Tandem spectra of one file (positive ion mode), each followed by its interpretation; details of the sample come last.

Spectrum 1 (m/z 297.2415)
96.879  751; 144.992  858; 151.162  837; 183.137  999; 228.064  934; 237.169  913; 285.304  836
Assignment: Ion formula probably C18H33O3+. Much of the strong signal is not assigned to this ion. The spectrum may be mixed. It comes off at 665 s. Energy setting: 35.

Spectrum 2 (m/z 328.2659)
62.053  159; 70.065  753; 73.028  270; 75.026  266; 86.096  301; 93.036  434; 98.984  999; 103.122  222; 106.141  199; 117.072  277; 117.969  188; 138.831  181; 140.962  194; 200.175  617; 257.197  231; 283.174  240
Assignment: Not annotated. The spectrum may be mixed. It comes off at 666 s. Energy setting: 35.

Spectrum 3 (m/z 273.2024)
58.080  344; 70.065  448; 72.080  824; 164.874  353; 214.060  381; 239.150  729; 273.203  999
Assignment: Ion formula probably C11H25N6O2+. This scan alone may not settle the call. It comes off at 667 s. Energy setting: 35.

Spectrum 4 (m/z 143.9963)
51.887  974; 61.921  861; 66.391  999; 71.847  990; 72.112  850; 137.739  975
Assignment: Reads as inorganic or metal-containing ion. This scan alone may not settle the call. The spectrum may be mixed. It comes off at 668 s. Energy setting: 35.

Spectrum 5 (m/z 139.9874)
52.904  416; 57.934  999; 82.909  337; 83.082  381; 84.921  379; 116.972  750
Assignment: Reads as inorganic or metal-containing ion. It comes off at 668 s. Energy setting: 35.

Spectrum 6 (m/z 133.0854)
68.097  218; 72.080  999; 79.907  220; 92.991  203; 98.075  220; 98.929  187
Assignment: Ion formula probably C6H13O3+. Much of the strong signal is not assigned to this ion. It comes off at 668 s. Energy setting: 35.

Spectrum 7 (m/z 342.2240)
61.892  156; 70.065  744 [C4H8N+]; 72.080  208 [C4H10N+]; 99.088  162; 127.086  435 [C6H11N2O+]; 146.159  153; 155.081  218 [C7H11N2O2+]; 342.224  999 [C14H28N7O3+ precursor]
Assignment: Ion formula probably C14H28N7O3+. This ion alone may not settle the call. It comes off at 668 s. Energy setting: 35.

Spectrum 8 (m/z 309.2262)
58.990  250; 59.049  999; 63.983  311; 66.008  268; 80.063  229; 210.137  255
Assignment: [M+H]+ of C15H32O6; a weak lead is PPG (5), CC(O)COC(C)COC(C)COC(C)COC(C)CO or something close to it. It comes off at 668 s. Energy setting: 35.

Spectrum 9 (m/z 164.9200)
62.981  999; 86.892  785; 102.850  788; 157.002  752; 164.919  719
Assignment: Reads as inorganic or metal-containing ion. It comes off at 669 s. Energy setting: 35.

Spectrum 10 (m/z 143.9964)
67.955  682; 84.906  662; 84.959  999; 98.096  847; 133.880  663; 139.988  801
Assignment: Reads as inorganic or metal-containing ion. It comes off at 671 s. Energy setting: 35.

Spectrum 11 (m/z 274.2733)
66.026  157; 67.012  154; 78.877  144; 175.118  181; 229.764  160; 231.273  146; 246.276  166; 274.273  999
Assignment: Ion formula probably C16H36NO2+. This scan alone may not settle the call. It comes off at 671 s. Energy setting: 35.

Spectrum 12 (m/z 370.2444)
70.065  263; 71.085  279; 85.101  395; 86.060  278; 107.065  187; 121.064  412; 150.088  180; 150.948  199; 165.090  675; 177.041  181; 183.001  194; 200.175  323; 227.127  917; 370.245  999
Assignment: No confident match or formula. The spectrum may be mixed. It comes off at 673 s. Energy setting: 35.

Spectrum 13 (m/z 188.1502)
60.055  120; 70.065  999 [C4H8N+]; 72.080  67 [C4H10N+]; 73.064  24; 112.075  139; 112.087  51 [C5H10N3+]; 128.118  92 [C6H14N3+]; 129.102  238 [C6H13N2O+]; 154.097  36; 157.108  37; 171.123  124 [C7H15N4O+]; 188.150  232 [C7H18N5O+ precursor]
Assignment: [M+H]+ of C7H17N5O; best candidate, uncertain: 2-amino-5-(diaminomethylideneamino)-N-methylpentanamide, CNC(=O)C(N)CCCN=C(N)N. It comes off at 674 s. Energy setting: 35.
Structure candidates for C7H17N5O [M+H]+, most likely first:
2-amino-5-(diaminomethylideneamino)-N-methylpentanamide, CNC(=O)C(N)CCCN=C(N)N, p=63%
other, p=37%

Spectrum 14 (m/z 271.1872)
70.065  972 [C4H8N+]; 94.034  161; 97.949  150; 113.071  160 [C5H9N2O+]; 115.086  179 [C5H11N2O+]; 140.130  161; 147.862  144; 185.103  171 [C7H13N4O2+]; 221.933  194; 271.187  999 [C11H23N6O2+ precursor]
Assignment: Ion C11H23N6O2+, likely [M+H]+ of C11H22N6O2; structure open. This scan alone may not settle the call. It comes off at 676 s. Energy setting: 35.

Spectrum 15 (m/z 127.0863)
56.965  160; 60.909  159; 61.978  144; 85.076  999 [C4H9N2+]; 86.926  164; 90.121  161
Assignment: Ion C6H11N2O+, likely [M+H]+ of C6H10N2O; structure open. The spectrum may be mixed. It comes off at 677 s. Energy setting: 35.

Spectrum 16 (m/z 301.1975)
57.033  128 [C3H5O+]; 63.904  115; 69.943  117; 72.080  182 [C4H10N+]; 74.988  117; 83.066  129; 86.060  474 [C4H8NO+]; 88.023  106; 154.992  111; 164.920  179; 171.123  174 [C7H15N4O+]; 284.171  213 [C12H22N5O3+]; 301.198  999 [C12H25N6O3+ precursor]
Assignment: Ion C12H25N6O3+, likely [M+H]+ of C12H24N6O3; structure open. This scan alone may not settle the call. It comes off at 677 s. Energy setting: 35.
Structure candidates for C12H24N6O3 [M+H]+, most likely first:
N=C(N)NCCCCNC(=O)CNC(=O)C1CC(O)CN1 (in silico), p=17%
other, p=83%

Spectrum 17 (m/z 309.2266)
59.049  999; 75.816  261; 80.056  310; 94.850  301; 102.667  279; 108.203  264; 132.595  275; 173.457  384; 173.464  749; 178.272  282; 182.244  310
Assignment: Ion formula probably C15H33O6+. This scan alone may not settle the call. Much of the strong signal is not assigned to this ion. It comes off at 678 s. Energy setting: 35.

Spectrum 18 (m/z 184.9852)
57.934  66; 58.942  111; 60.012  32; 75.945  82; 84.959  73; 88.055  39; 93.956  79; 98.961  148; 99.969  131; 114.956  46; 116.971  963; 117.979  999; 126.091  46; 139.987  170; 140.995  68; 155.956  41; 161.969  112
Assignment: Reads as inorganic or metal-containing ion. It comes off at 678 s. Energy setting: 35.

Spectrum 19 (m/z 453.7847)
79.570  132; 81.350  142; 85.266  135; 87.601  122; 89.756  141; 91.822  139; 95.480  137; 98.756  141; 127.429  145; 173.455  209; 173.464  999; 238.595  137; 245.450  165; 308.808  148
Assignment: Reads as inorganic or metal-containing ion. This scan alone may not settle the call. The spectrum may be mixed. It comes off at 678 s. Energy setting: 35.

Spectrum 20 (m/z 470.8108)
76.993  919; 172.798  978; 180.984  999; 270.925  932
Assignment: Reads as inorganic or metal-containing ion. The spectrum may be mixed. It comes off at 678 s. Energy setting: 35.

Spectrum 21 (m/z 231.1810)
84.080  230 [C5H10N+]; 86.096  999 [C5H12N+]; 106.922  189; 139.029  180; 140.164  184; 160.144  776 [C7H18N3O+]; 165.135  202 [C5H17N4O2+]; 231.181  489 [C10H23N4O2+ precursor]
Assignment: Ion C10H23N4O2+, likely [M+H]+ of C10H22N4O2; structure open. Class: Carboxylic acids and derivatives. It comes off at 679 s. Energy setting: 35.

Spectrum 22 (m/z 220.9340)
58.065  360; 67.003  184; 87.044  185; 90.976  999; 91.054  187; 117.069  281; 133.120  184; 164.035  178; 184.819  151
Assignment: Unassigned. It comes off at 679 s. Energy setting: 35.

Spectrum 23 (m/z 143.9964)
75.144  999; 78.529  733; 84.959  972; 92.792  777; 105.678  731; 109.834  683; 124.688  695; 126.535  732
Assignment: Reads as inorganic or metal-containing ion. This scan alone may not settle the call. It comes off at 681 s. Energy setting: 35.

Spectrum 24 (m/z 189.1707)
61.919  215; 72.080  999 [C4H10N+]; 90.998  209; 101.071  250 [C4H9N2O+]; 103.047  204; 129.138  309 [C7H17N2+]
Assignment: [M+H]+ of C8H20N4O; best candidate, uncertain: 3-(4-aminobutylamino)propylurea, NCCCCNCCCNC(N)=O. It comes off at 682 s. Energy setting: 35.
Structure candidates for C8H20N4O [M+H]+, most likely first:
3-(4-aminobutylamino)propylurea, NCCCCNCCCNC(N)=O, p=64%
4-(3-aminopropylamino)butylurea, NCCCNCCCCNC(N)=O (in silico), p=3%
other, p=33%

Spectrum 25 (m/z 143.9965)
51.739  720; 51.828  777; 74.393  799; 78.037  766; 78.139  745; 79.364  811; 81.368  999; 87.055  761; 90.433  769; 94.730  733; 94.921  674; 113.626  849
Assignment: Reads as inorganic or metal-containing ion. This scan alone may not settle the call. It comes off at 684 s. Energy setting: 35.

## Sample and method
Sample origin: Homo sapiens
Instrument: Obitrap ID-X Tribrid
Material: tibial bone
Method: HILIC, positive ESI, metabolomics
Clinical group: deceased body donor
Decomposition stage: Skeletonised
Time: 790 days post-mortem
Project: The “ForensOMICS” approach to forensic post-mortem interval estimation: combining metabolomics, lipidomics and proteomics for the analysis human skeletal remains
